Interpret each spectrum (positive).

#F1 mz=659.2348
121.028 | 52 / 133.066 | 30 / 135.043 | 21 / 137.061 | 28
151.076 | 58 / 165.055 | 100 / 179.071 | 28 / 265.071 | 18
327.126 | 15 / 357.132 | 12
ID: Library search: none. No formula scored well. Retention 4.3 min.

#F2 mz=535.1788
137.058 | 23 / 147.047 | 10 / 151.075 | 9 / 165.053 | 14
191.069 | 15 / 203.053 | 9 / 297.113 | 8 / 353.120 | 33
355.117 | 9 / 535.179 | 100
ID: C24H32NaO12+; most likely C24H32O12 as [M+Na]+. No structure assigned. This scan alone may not settle the call. Confidence 0.77. Retention 4.3 min.
Annotated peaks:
- 137.058 C6H10NaO2+
- 151.075 C9H11O2+
- 191.069 C11H11O3+
- 203.053 C6H12NaO6+
- 297.113 C18H17O4+
- 353.120 C15H22NaO8+
- 535.179 C24H32NaO12+ (precursor)

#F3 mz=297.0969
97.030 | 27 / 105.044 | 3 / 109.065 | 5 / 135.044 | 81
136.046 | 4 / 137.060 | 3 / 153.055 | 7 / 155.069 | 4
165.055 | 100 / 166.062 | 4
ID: Best ion formula, uncertain: C14H17O7+. Confidence 0.60. Retention 4.3 min.
Annotated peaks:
- 109.065 C7H9O+
- 135.044 C8H7O2+
- 153.055 C8H9O3+
- 165.055 C9H9O3+

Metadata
Source given for the study: food metagenome
Acquired on: maXis
Study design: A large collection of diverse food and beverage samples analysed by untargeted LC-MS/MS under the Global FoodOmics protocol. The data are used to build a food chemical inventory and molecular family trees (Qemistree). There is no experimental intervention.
Material: lapacho
Method: dilution 5x
Study: GFOP - subsets - Qemistree
